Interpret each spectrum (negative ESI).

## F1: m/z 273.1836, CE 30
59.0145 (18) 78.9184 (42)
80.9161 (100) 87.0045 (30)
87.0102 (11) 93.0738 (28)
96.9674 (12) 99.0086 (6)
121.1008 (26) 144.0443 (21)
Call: Ion formula probably C18H25O2-. Another ion of the same compound would help confirm this. Some main peaks are unassigned, so the spectrum may be mixed. Retention time: 0.9 min.

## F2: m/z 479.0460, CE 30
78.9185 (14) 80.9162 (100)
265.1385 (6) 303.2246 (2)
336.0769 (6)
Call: Reads as inorganic or metal-containing ion. This scan alone may not settle the call. Retention time: 0.9 min.

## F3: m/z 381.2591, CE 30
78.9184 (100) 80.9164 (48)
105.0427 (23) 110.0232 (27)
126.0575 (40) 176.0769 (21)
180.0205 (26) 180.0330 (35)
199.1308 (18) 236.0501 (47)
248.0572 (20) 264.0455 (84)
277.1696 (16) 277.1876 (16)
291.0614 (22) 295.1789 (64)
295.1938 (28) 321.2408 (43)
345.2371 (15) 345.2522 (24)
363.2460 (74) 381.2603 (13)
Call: Ion formula probably C22H37O5-. This scan alone may not settle the call. Some main peaks are unassigned, so the spectrum may be mixed. Retention time: 0.9 min.

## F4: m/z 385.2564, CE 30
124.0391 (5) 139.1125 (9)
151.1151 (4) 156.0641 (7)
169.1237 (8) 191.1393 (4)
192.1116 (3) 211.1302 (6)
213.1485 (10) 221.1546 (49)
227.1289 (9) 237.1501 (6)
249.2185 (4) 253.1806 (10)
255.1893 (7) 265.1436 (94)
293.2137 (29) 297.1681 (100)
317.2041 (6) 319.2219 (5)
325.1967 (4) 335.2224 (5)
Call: Unknown. Retention time: 1.0 min.

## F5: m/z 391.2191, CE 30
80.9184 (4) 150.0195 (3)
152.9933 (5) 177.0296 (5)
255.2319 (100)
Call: Tentative formulas, best first: C16H31N4O7- (score 0.18, explains 81%). Retention time: 1.0 min.

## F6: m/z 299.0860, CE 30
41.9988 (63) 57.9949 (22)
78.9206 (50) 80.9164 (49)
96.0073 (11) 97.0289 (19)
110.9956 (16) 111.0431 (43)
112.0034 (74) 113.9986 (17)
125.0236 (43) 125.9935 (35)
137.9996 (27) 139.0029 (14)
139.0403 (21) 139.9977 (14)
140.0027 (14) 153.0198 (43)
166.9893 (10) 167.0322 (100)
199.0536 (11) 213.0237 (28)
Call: Losses from the precursor: C8H13NO5 to 96.0073. Small ions: 112.0034 C4H2NO3-. Retention time: 0.9 min.

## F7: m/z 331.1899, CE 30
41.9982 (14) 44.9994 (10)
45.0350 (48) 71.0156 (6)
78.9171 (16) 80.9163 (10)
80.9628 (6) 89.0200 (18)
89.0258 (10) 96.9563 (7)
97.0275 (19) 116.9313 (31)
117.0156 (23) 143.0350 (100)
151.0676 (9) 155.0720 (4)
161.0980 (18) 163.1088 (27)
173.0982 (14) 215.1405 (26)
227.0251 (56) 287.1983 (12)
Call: C20H27O4-; most likely C20H28O4 as [M-H]-. No structure assigned. This scan alone may not settle the call. The spectrum may be mixed. Retention time: 0.9 min.
Peak assignments: 287.1983 = C19H27O2- loss of CO2; 173.0982 = C12H13O-; 161.0980 = C11H13O-; 155.0720 = C8H11O3-; 143.0350 = C6H7O4-; 97.0275 = C5H5O2-; 89.0258 = C3H5O3-; 71.0156 = C3H3O2-; 45.0350 = C2H5O-; 44.9994 = CHO2-
Chance of each structure for C20H28O4 [M-H]-: Prostaglandin A3, CCC=CCC(O)C=CC1C=CC(=O)C1CC=CCCCC(=O)O, p=0.11; PGB3 (LMFA03010141), CCC=CCC(O)C=CC1=C(CC=CCCCC(=O)O)C(=O)CC1, p=0.06; CCCCCC(=O)C=CC1=C(CC=CCCCC(=O)O)C(=O)CC1, p=0.04; other, p=0.79

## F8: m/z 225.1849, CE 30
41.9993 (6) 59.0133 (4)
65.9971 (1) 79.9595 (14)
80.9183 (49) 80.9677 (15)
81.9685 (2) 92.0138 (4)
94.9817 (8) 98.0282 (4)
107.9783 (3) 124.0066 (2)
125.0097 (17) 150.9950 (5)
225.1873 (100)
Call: Ion formula probably C14H25O2-. Retention time: 0.8 min.

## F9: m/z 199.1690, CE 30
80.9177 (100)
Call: Ion formula probably C12H23O2-. This scan alone may not settle the call. Some main peaks are unassigned, so the spectrum may be mixed. Retention time: 0.9 min.

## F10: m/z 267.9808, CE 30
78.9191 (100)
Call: Reads as inorganic or metal-containing ion. This scan alone may not settle the call. Retention time: 0.9 min.

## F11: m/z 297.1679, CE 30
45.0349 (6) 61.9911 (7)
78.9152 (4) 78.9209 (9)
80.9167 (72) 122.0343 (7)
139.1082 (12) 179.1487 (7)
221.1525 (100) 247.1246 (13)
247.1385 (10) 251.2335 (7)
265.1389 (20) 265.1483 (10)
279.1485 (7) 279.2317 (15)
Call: Ion formula probably C16H25O5-. This scan alone may not settle the call. Some main peaks are unassigned, so the spectrum may be mixed. Retention time: 1.0 min.

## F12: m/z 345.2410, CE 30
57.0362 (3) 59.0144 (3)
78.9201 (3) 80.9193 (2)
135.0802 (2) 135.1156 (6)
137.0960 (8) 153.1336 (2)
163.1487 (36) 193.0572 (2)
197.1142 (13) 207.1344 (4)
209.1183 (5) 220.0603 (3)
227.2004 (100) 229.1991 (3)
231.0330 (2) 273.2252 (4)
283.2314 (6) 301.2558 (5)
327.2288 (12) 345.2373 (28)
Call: C22H33O3-; most likely C22H34O3 as [M-H]-. No structure assigned. Retention time: 0.8 min.
Peak assignments: 327.2288 = C22H31O2- loss of H2O; 301.2558 = C21H33O- loss of CO2; 273.2252 = C19H29O- loss of C3H4O2; 227.2004 = C14H27O2-; 209.1183 = C12H17O3-; 163.1487 = C12H19-; 137.0960 = C9H13O-

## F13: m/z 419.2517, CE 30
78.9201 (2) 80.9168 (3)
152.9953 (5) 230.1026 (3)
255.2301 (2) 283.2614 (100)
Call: Ion formula probably C21H40O6P-. Retention time: 1.0 min.
Peak assignments: 283.2614 = C18H35O2-; 152.9953 = C3H6O5P-
Chance of each structure for C21H41O6P [M-H]-: CPA(18:0/0:0), CCCCCCCCCCCCCCCCCC(=O)OCC1COP(=O)(O)O1, p=0.46; other, p=0.54

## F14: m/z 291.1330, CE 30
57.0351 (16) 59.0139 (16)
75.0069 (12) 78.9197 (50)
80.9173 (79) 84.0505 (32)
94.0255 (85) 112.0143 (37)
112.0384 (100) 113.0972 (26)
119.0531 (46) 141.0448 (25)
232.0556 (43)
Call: Small ions: 75.0069 C2H3O3-, 59.0139 C2H3O2-, 57.0351 C3H5O-. Retention time: 0.9 min.

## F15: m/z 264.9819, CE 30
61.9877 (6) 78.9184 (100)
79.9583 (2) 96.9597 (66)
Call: Reads as inorganic or metal-containing ion. The spectrum may be mixed. Retention time: 0.9 min.

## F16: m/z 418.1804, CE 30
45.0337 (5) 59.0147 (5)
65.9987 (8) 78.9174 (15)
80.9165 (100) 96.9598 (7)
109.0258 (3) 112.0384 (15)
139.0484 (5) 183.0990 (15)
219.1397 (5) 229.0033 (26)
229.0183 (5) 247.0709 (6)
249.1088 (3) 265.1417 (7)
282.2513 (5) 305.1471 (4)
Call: Small ions: 59.0147 C2H3O2-, 45.0337 C2H5O-. Retention time: 0.9 min.

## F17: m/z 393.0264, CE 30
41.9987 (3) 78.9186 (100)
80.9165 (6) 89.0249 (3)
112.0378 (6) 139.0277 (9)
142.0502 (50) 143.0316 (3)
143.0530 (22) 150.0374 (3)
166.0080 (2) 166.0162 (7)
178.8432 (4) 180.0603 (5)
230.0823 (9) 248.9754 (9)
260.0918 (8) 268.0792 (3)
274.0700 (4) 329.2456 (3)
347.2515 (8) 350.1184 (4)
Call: Reads as magnesium adduct ion (MgC13H14O11Na-). The spectrum may be mixed. Retention time: 0.9 min.

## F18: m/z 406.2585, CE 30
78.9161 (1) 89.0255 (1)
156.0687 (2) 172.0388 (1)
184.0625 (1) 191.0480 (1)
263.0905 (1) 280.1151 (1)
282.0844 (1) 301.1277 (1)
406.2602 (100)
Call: Composition C20H40NO5S-; not identified further. This scan alone may not settle the call. Retention time: 0.8 min.

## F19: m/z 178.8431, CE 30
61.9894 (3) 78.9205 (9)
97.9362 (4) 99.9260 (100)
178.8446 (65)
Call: Reads as inorganic or metal-containing ion. Retention time: 0.9 min.

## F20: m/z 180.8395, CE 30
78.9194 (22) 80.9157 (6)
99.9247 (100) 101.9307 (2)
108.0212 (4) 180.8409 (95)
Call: Reads as inorganic or metal-containing ion. Retention time: 0.9 min.

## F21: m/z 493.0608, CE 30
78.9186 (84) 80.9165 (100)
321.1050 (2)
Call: Reads as inorganic or metal-containing ion. Retention time: 0.9 min.

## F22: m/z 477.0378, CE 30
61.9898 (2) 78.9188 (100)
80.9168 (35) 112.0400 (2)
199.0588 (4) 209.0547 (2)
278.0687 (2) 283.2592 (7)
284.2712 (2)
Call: Reads as inorganic or metal-containing ion. Retention time: 0.9 min.

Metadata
MS platform: ABI Sciex 6600 TripleTOF
Study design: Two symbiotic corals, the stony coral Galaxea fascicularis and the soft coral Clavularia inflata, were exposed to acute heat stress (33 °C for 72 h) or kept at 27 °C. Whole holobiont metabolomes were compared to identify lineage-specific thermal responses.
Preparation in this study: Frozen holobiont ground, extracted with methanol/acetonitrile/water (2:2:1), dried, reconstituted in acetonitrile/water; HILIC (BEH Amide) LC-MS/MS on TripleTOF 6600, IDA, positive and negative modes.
Run type: pooled QC
Method: HILIC, negative mode
Run details: sample source: holobiont; chromatography: HILIC; ACQUITY UPLC BEH Amide (100 x 2.1mm,1.7um)
Study: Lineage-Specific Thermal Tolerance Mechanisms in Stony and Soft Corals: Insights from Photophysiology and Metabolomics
